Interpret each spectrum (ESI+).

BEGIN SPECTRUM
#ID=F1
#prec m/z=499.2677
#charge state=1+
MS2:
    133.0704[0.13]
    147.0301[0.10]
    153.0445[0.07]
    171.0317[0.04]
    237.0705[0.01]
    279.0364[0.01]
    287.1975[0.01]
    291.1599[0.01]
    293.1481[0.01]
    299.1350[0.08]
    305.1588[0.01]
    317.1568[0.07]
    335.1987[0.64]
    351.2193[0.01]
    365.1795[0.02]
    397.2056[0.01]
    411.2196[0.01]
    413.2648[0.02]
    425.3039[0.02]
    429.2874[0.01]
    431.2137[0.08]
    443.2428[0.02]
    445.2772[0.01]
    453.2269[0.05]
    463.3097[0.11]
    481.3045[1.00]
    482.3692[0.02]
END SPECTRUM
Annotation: Tentative composition C29H39O7+. Much of the strong signal is not assigned to this ion. RT = 6.0 min

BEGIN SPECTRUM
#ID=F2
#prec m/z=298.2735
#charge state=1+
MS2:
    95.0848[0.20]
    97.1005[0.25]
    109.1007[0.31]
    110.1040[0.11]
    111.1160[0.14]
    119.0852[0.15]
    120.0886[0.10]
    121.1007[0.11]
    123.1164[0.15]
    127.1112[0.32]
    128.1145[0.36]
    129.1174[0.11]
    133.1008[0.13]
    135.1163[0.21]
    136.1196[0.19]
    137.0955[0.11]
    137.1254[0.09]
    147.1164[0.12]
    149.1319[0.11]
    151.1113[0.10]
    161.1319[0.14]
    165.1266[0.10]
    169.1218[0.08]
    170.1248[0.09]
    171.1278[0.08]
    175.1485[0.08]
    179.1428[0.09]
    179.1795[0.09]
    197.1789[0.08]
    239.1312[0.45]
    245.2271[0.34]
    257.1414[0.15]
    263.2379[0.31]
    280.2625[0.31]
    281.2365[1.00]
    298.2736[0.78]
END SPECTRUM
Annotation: Tentative composition C18H36NO2+. RT = 5.9 min

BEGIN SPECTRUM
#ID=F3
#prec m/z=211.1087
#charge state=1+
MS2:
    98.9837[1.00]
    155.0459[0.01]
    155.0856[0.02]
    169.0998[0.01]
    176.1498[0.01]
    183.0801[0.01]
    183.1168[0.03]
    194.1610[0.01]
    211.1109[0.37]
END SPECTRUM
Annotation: [M+H]+ of C8H19O4P; a weak lead is Di-n-butyl phosphate, CCCCOP(=O)(O)OCCCC or something close to it. Class: Organic phosphoric acids and derivatives. RT = 6.2 min.
Peak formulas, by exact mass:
m/z 98.9837 H4O4P+
m/z 211.1109 C8H20O4P+ precursor
Possible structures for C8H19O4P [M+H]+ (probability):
Di-n-butyl phosphate, CCCCOP(=O)(O)OCCCC (46%)
bis(2-methylpropyl) hydrogen phosphate, CC(C)COP(=O)(O)OCC(C)C (9%)
not listed (45%)

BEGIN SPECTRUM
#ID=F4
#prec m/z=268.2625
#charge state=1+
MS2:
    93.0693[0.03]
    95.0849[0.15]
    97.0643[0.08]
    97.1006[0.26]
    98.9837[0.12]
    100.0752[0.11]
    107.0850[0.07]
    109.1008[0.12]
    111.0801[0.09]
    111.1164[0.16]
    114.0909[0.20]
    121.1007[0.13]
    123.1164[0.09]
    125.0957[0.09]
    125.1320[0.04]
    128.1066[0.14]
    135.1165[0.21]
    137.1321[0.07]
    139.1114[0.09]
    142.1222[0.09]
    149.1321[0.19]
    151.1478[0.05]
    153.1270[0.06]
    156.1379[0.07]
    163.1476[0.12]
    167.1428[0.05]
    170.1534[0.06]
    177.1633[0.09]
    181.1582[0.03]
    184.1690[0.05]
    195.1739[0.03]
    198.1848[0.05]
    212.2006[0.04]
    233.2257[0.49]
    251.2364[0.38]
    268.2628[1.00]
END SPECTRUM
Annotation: Tentatively the lipid FA 17:1 amide (C17H33NO, [M+H]+). RT = 6.0 min.
Peak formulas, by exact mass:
m/z 93.0693 C7H9+
m/z 95.0849 C7H11+
m/z 97.0643 C6H9O+
m/z 97.1006 C7H13+
m/z 100.0752 C5H10NO+
m/z 107.0850 C8H11+
m/z 109.1008 C8H13+
m/z 111.0801 C7H11O+
m/z 111.1164 C8H15+
m/z 114.0909 C6H12NO+
m/z 121.1007 C9H13+
m/z 123.1164 C9H15+
m/z 125.0957 C8H13O+
m/z 125.1320 C9H17+
m/z 128.1066 C7H14NO+
m/z 135.1165 C10H15+
m/z 137.1321 C10H17+
m/z 139.1114 C9H15O+
m/z 142.1222 C8H16NO+
m/z 151.1478 C11H19+
m/z 153.1270 C10H17O+
m/z 156.1379 C9H18NO+
m/z 167.1428 C11H19O+
m/z 170.1534 C10H20NO+ (C7H14 lost)
m/z 181.1582 C12H21O+ (C5H13N lost)
m/z 184.1690 C11H22NO+ (C6H12 lost)
m/z 195.1739 C13H23O+ (C4H11N lost)
m/z 198.1848 C12H24NO+ (C5H10 lost)
m/z 212.2006 C13H26NO+ (C4H8 lost)
m/z 233.2257 C17H29+ (H2O + NH3 lost)
m/z 251.2364 C17H31O+ (NH3 lost)
m/z 268.2628 C17H34NO+ precursor

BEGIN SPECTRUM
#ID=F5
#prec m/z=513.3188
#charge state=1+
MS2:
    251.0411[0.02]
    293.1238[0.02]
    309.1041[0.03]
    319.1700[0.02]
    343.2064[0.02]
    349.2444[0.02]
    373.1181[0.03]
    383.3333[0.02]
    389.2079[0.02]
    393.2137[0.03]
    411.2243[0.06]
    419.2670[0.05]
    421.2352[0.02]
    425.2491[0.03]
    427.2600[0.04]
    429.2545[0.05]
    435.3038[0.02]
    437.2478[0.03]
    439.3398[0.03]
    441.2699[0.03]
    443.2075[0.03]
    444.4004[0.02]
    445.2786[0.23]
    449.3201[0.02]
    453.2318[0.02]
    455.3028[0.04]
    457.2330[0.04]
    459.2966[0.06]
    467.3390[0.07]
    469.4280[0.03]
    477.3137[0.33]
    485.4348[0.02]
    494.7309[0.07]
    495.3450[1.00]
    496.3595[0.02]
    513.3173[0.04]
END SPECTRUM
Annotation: Composition C31H45O6+; not identified further. A better scan would help confirm this. Much of the strong signal is not assigned to this ion. RT = 6.6 min

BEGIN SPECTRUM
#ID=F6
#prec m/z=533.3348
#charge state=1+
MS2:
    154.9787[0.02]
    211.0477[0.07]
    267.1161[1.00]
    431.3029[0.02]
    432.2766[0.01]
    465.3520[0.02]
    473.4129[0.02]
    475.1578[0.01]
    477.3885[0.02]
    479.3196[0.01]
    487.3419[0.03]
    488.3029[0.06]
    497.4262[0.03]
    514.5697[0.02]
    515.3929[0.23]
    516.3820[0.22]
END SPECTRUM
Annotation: Composition C24H55O8P2+; not identified further. A better scan would help confirm this. RT = 6.1 min

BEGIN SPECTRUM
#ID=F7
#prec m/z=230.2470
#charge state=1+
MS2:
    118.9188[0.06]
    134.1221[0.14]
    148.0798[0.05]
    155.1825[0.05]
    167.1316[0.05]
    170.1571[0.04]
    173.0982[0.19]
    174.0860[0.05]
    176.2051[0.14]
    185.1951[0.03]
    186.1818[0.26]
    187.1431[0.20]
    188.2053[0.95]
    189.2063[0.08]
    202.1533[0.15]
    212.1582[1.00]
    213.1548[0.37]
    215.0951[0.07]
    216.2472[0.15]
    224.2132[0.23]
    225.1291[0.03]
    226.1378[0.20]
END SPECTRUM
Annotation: Composition C14H32NO+; not identified further. Much of the strong signal is not assigned to this ion. RT = 6.0 min

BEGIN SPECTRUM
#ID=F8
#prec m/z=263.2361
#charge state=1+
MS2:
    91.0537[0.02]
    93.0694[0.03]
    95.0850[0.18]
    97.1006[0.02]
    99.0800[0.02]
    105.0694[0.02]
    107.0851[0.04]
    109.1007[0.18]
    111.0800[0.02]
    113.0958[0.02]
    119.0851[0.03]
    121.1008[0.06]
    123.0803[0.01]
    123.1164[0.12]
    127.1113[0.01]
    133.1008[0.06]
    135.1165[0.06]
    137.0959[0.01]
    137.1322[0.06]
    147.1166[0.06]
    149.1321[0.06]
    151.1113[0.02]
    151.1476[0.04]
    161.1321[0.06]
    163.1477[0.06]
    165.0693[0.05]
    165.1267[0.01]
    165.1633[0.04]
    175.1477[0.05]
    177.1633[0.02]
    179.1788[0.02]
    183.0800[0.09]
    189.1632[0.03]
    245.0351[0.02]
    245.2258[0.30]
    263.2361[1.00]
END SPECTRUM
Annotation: Composition C18H31O+; not identified further. RT = 6.3 min.
Peak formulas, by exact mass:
m/z 91.0537 C7H7+
m/z 93.0694 C7H9+
m/z 95.0850 C7H11+
m/z 97.1006 C7H13+
m/z 99.0800 C6H11O+
m/z 105.0694 C8H9+
m/z 107.0851 C8H11+
m/z 109.1007 C8H13+
m/z 111.0800 C7H11O+
m/z 113.0958 C7H13O+
m/z 119.0851 C9H11+
m/z 121.1008 C9H13+
m/z 123.0803 C8H11O+
m/z 123.1164 C9H15+
m/z 127.1113 C8H15O+
m/z 133.1008 C10H13+
m/z 135.1165 C10H15+
m/z 137.0959 C9H13O+
m/z 137.1322 C10H17+
m/z 147.1166 C11H15+
m/z 149.1321 C11H17+
m/z 151.1113 C10H15O+
m/z 151.1476 C11H19+
m/z 161.1321 C12H17+
m/z 163.1477 C12H19+
m/z 165.1267 C11H17O+ (C7H14 lost)
m/z 165.1633 C12H21+ (C6H10O lost)
m/z 175.1477 C13H19+ (C5H12O lost)
m/z 177.1633 C13H21+ (C5H10O lost)
m/z 179.1788 C13H23+ (C5H8O lost)
m/z 189.1632 C14H21+ (C4H10O lost)
m/z 245.2258 C18H29+ (H2O lost)
m/z 263.2361 C18H31O+ precursor

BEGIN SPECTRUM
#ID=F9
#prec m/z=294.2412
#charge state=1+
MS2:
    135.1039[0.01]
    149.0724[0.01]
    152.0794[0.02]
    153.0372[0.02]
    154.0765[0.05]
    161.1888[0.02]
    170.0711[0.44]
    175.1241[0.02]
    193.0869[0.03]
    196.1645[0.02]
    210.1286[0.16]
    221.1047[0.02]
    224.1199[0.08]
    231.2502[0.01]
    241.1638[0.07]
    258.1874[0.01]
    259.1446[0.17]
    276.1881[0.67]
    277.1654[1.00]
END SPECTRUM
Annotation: Composition C18H32NO2+; not identified further. A better scan would help confirm this. Much of the strong signal is not assigned to this ion. RT = 5.5 min

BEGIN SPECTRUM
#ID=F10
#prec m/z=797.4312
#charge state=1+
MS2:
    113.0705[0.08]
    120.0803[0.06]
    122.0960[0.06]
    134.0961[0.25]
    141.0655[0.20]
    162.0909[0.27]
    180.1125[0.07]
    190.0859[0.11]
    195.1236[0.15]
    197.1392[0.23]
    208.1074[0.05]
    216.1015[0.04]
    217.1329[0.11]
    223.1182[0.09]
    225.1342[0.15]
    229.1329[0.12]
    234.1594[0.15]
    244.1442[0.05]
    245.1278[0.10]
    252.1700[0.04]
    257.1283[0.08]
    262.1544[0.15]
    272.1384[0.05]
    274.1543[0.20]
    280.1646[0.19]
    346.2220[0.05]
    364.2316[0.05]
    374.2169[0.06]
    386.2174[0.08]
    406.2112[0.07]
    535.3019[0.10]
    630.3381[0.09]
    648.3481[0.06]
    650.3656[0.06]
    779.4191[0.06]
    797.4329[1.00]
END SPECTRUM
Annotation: Losses from the precursor: H2O to 779.4191. Low-mass fragments fit 141.0655 C6H9N2O2+, 134.0961 C9H12N+, 122.0960 C8H12N+, 120.0803 C8H10N+, 113.0705 C5H9N2O+. Possible markers: 120.0803 (phenylalanine immonium). RT = 5.9 min

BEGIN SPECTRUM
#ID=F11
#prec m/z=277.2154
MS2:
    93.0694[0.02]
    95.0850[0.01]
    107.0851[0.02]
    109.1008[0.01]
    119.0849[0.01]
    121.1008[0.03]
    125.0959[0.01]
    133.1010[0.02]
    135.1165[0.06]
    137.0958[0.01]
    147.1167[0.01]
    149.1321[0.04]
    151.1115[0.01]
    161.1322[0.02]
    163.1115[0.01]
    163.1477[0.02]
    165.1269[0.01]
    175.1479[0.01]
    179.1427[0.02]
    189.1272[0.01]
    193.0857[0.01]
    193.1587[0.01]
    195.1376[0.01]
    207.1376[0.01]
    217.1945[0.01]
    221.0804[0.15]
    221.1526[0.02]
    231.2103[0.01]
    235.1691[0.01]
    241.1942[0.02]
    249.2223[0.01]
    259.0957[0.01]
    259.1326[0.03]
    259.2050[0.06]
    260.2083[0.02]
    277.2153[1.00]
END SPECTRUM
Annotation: Composition C18H29O2+; not identified further. Possibly formed in the source. RT = 5.2 min.
Peak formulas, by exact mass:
m/z 93.0694 C7H9+
m/z 95.0850 C7H11+
m/z 107.0851 C8H11+
m/z 109.1008 C8H13+
m/z 119.0849 C9H11+
m/z 121.1008 C9H13+
m/z 125.0959 C8H13O+
m/z 133.1010 C10H13+
m/z 135.1165 C10H15+
m/z 137.0958 C9H13O+
m/z 147.1167 C11H15+
m/z 149.1321 C11H17+
m/z 151.1115 C10H15O+
m/z 161.1322 C12H17+
m/z 163.1115 C11H15O+
m/z 163.1477 C12H19+
m/z 165.1269 C11H17O+
m/z 175.1479 C13H19+
m/z 179.1427 C12H19O+ (C6H10O lost)
m/z 189.1272 C13H17O+ (C5H12O lost)
m/z 193.1587 C13H21O+ (C5H8O lost)
m/z 195.1376 C12H19O2+ (C6H10 lost)
m/z 207.1376 C13H19O2+ (C5H10 lost)
m/z 217.1945 C16H25+ (C2H4O2 lost)
m/z 221.1526 C14H21O2+ (C4H8 lost)
m/z 231.2103 C17H27+ (CH2O2 lost)
m/z 235.1691 C15H23O2+ (C3H6 lost)
m/z 241.1942 C18H25+ (2 H2O lost)
m/z 259.2050 C18H27O+ (H2O lost)
m/z 277.2153 C18H29O2+ precursor

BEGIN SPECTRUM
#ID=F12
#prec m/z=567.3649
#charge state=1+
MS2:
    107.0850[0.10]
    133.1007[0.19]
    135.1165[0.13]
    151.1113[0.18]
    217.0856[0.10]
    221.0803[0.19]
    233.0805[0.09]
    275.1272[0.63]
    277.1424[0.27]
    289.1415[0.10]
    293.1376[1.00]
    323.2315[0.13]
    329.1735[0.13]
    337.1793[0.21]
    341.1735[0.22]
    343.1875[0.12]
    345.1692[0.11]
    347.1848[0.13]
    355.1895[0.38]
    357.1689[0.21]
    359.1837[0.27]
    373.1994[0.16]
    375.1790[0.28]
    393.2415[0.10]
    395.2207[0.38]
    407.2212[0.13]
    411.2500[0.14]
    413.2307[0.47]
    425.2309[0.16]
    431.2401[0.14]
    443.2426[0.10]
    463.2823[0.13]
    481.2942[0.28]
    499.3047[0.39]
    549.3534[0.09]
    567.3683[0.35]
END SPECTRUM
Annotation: Likely formula C35H50O6 ([M+H]+, ion C35H51O6+). RT = 6.5 min.
Peak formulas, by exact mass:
m/z 107.0850 C8H11+
m/z 133.1007 C10H13+
m/z 135.1165 C10H15+
m/z 151.1113 C10H15O+
m/z 217.0856 C13H13O3+
m/z 221.0803 C12H13O4+
m/z 233.0805 C13H13O4+
m/z 275.1272 C16H19O4+
m/z 277.1424 C16H21O4+
m/z 289.1415 C17H21O4+
m/z 293.1376 C16H21O5+
m/z 329.1735 C20H25O4+
m/z 337.1793 C22H25O3+
m/z 341.1735 C21H25O4+
m/z 345.1692 C20H25O5+
m/z 347.1848 C20H27O5+
m/z 355.1895 C22H27O4+
m/z 357.1689 C21H25O5+
m/z 359.1837 C21H27O5+
m/z 373.1994 C22H29O5+
m/z 375.1790 C21H27O6+
m/z 393.2415 C26H33O3+
m/z 395.2207 C25H31O4+
m/z 407.2212 C26H31O4+
m/z 411.2500 C26H35O4+
m/z 413.2307 C25H33O5+
m/z 425.2309 C26H33O5+
m/z 431.2401 C25H35O6+
m/z 443.2426 C26H35O6+
m/z 463.2823 C30H39O4+
m/z 481.2942 C30H41O5+ (C5H10O lost)
m/z 499.3047 C30H43O6+ (C5H8 lost)
m/z 549.3534 C35H49O5+ (H2O lost)
m/z 567.3683 C35H51O6+ precursor

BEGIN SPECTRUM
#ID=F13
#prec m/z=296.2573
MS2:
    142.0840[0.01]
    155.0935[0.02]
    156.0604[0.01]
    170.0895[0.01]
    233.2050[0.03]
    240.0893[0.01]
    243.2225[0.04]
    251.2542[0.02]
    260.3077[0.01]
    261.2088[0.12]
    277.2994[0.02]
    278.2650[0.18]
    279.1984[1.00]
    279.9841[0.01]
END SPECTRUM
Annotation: Composition C18H34NO2+; not identified further. This ion alone may not settle the call. Much of the strong signal is not assigned to this ion. RT = 5.2 min

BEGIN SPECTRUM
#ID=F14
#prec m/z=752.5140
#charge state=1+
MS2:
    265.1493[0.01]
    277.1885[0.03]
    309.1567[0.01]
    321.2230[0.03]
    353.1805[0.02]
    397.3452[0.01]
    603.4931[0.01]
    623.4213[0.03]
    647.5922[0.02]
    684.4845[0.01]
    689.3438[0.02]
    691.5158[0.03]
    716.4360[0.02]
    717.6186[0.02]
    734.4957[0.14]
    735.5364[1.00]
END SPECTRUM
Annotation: Composition C38H74NO13+; not identified further. A better scan would help confirm this. Much of the strong signal is not assigned to this ion. RT = 5.8 min

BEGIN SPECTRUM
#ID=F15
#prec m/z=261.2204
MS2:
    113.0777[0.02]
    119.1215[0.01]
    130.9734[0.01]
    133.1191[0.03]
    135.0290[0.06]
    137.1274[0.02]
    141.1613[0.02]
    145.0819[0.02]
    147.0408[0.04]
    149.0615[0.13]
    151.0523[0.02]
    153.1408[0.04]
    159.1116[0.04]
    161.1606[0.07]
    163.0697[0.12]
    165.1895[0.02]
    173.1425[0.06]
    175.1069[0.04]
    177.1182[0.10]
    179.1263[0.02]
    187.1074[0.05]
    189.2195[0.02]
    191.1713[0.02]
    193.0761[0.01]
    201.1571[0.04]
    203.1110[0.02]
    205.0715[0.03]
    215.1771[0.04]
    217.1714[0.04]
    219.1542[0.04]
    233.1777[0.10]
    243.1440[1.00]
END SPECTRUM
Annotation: Composition C18H29O+; not identified further. A better scan would help confirm this. Much of the strong signal is not assigned to this ion. RT = 6.2 min

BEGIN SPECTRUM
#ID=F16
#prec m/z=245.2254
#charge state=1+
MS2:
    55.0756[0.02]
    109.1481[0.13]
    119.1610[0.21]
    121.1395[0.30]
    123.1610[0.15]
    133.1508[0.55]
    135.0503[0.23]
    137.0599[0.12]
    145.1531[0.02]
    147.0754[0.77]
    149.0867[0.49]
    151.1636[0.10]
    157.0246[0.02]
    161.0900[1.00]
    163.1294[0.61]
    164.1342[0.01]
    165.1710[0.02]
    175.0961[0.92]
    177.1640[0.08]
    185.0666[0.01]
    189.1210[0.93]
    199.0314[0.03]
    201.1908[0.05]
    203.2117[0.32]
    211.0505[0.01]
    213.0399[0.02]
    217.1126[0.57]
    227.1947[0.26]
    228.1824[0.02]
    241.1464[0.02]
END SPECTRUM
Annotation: Tentative composition C18H29+. This ion alone may not settle the call. Much of the strong signal is not assigned to this ion. RT = 5.9 min

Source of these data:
Source given for the study: soil microbial community
Instrument: LTQ Orbitrap Velos Pro
Run details: method: LC-MS/MS positive mode, reversed-phase lipidomics; material: arid grassland soil; time: 20 min after wet-up; treatment: rewetting with water to 19% gravimetric water
Title: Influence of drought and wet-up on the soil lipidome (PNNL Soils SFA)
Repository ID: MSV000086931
